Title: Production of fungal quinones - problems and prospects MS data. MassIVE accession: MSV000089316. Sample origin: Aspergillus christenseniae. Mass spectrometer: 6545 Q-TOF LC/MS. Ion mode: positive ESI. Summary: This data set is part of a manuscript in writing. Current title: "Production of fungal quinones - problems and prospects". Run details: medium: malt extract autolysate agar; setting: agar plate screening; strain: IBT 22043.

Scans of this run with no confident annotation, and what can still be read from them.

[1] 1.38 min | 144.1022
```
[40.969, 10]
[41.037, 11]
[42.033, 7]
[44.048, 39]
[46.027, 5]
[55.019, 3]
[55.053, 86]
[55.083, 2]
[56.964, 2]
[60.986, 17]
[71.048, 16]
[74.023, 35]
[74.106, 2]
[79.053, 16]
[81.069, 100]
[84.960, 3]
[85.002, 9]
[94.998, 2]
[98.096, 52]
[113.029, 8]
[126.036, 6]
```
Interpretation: Mass differences fit CH2O2 to 98.096. Ion formula C7H14NO2+; adduct and structure open. A better scan would help confirm this. Estimated probability 0.98.

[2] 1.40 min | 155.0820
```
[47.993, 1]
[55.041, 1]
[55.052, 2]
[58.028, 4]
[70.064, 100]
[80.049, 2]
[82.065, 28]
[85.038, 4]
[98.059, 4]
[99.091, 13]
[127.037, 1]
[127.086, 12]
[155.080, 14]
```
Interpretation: Mass differences fit CO to 127.086. Main product ions: 127.086 C6H11N2O+, 99.091 C5H11N2+, 82.065 C5H8N+, 70.064 C4H8N+. [M+H]+ of C7H10N2O2; probably Cyclo-prolylglycine, O=C1NCC(=O)N2CCCC12 or a near isomer. Estimated probability 0.90.
Chance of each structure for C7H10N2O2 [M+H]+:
Cyclo-prolylglycine, O=C1NCC(=O)N2CCCC12 (90%)
not listed (10%)

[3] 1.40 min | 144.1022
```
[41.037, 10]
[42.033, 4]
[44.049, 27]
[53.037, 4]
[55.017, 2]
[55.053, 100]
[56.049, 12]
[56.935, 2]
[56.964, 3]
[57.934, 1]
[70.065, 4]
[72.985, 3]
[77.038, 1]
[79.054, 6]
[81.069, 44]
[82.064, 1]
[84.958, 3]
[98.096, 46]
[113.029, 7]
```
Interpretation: Mass differences fit CH2O2 to 98.096. Ion formula C7H14NO2+; adduct and structure open. Estimated probability 1.00.

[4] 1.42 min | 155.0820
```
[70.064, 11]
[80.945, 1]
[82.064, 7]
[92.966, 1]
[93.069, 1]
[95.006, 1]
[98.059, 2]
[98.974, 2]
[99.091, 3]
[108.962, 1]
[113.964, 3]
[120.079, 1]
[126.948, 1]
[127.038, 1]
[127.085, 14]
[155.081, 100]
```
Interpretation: Mass differences fit CO to 127.085. Fragments: 127.085 C6H11N2O+, 82.064 C5H8N+, 70.064 C4H8N+. [M+H]+ of C7H10N2O2; probably Cyclo-prolylglycine, O=C1NCC(=O)N2CCCC12 or a near isomer. Likely class: Carboxylic acids and derivatives. Estimated probability 0.89.
Chance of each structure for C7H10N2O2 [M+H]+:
Cyclo-prolylglycine, O=C1NCC(=O)N2CCCC12 (89%)
not listed (11%)

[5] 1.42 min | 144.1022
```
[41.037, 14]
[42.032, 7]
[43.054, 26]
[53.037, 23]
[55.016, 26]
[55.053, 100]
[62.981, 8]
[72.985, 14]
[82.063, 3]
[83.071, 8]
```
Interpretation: Mass differences fit C3H9NO2 to 53.037. Fragments: 55.053 C4H7+, 53.037 C4H5+, 43.054 C3H7+. Tentative composition C7H14NO2+. Estimated probability 0.85.

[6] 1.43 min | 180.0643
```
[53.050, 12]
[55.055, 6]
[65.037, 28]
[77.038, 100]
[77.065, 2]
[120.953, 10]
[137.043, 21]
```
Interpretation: Small ions: 77.038 C6H5+, 55.055 C4H7+. No formula scored well. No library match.

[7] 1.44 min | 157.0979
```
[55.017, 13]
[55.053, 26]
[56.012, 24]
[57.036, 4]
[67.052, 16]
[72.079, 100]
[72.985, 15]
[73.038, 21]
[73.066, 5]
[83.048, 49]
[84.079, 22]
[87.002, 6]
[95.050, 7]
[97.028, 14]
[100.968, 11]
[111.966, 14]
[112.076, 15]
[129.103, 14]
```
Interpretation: Mass differences fit CO to 129.103, CH3NO to 112.076. Fragment formulas: 83.048 C5H7O+, 56.012 C2H2NO+, 55.053 C4H7+. Ion formula C7H13N2O2+; adduct and structure open. Estimated probability 0.92.
Chance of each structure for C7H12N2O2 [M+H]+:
2-methyl-9-oxa-2,3-diazabicyclo[3.3.1]nonan-4-one, CN1NC(=O)C2CCCC1O2 (19%)
3-ethyl-3-methylpiperazine-2,5-dione, CCC1(C)NC(=O)CNC1=O (9%)
CC(C)C1NC(=O)CNC1=O (8%)
not listed (64%)

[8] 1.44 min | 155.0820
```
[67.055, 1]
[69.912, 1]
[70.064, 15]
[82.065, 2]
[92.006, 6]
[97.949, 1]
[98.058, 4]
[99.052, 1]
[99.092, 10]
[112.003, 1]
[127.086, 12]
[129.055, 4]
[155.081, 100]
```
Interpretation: Mass differences fit CO to 127.086. Fragments: 127.086 C6H11N2O+, 70.064 C4H8N+. [M+H]+ of C7H10N2O2; probably Cyclo-prolylglycine, O=C1NCC(=O)N2CCCC12 or a near isomer. Likely class: Carboxylic acids and derivatives. Estimated probability 0.89.
Chance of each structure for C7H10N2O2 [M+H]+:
Cyclo-prolylglycine, O=C1NCC(=O)N2CCCC12 (89%)
not listed (11%)
